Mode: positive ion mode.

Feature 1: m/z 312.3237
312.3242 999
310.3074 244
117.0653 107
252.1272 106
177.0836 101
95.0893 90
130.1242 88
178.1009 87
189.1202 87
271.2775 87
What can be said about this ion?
Ion formula probably C20H42NO+. Eluted at 9.1 min.

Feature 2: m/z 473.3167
361.1909 999 C21H30O3P+
305.1271 325 C17H22O3P+
362.1985 235 C21H31O3P+•
417.2508 141 C25H38O3P+ (C4H8 lost)
253.2178 103
161.0948 82
289.2483 82
418.2529 81
95.0861 77 C7H11+
120.1003 76
What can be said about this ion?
Ion formula probably C29H46O3P+. A better scan would help confirm this. (p = 0.67). Eluted at 9.1 min.
Candidates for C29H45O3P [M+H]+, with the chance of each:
  0.16 CC(C)(C)c1ccc(OP(C)(=O)Oc2ccc(C(C)(C)C)cc2C(C)(C)C)c(C(C)(C)C)c1
  0.09 bis(2,4-ditert-butylphenyl) methyl phosphite, COP(Oc1ccc(C(C)(C)C)cc1C(C)(C)C)Oc1ccc(C(C)(C)C)cc1C(C)(C)C
  0.07 Cc1cc(C(C)(C)C)c(OP(O)Oc2ccc(C(C)(C)C)cc2C(C)(C)C)c(C(C)(C)C)c1
  0.68 none of these

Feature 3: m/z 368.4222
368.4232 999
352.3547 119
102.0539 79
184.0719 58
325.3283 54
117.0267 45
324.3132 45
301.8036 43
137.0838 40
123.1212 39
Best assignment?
Small ions: 102.0539 C4H8NO2+. Eluted at 9.2 min.

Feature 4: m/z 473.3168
361.1906 999 C21H30O3P+
305.1273 480 C17H22O3P+
362.1951 336
306.1308 166
417.2545 79 C25H38O3P+ (C4H8 lost)
249.0651 75 C13H14O3P+
166.0839 56
208.1414 56
473.3236 54
98.1099 49
Identity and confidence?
Ion C29H46O3P+, likely [M+H]+ of C29H45O3P; structure open. Class: Benzene and substituted derivatives. A better scan would help confirm this. (p = 0.87). Eluted at 9.4 min.
Candidates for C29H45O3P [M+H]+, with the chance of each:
  0.22 CC(C)(C)c1ccc(OP(C)(=O)Oc2ccc(C(C)(C)C)cc2C(C)(C)C)c(C(C)(C)C)c1
  0.12 bis(2,4-ditert-butylphenyl) methyl phosphite, COP(Oc1ccc(C(C)(C)C)cc1C(C)(C)C)Oc1ccc(C(C)(C)C)cc1C(C)(C)C
  0.10 Cc1cc(C(C)(C)C)c(OP(O)Oc2ccc(C(C)(C)C)cc2C(C)(C)C)c(C(C)(C)C)c1
  0.56 none of these

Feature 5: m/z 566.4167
425.3975 999 C27H53O3+
426.3988 308
287.3069 145
281.2369 127
124.0912 116
173.0240 112 C6H8NO3P+•
394.3998 109
447.3874 108
286.3070 105
550.5461 105
Best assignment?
Ion formula probably C29H61NO7P+. Class: Glycerophospholipids. (p = 0.63). Eluted at 9.4 min.

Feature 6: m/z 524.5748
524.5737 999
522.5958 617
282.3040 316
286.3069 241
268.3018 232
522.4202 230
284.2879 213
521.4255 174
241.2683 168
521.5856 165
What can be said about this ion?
Not annotated. Eluted at 9.5 min.

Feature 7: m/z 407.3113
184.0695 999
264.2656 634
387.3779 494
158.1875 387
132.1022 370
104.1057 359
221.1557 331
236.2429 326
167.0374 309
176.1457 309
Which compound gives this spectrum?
Small ions: 132.1022 C6H14NO2+, 104.1057 C5H14NO+. Commonly read as 104.1057 (choline), though other structures fit. Eluted at 9.5 min.

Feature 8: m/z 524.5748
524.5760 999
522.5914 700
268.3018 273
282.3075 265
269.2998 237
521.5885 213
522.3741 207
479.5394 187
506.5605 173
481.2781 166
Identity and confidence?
Not annotated. Eluted at 9.5 min.

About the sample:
Study organism: Homo sapiens
Mass spectrometer: maXis
Run details: dose: pH 8.5
Dataset: WinCF pH Experiment Dec 2015
Repository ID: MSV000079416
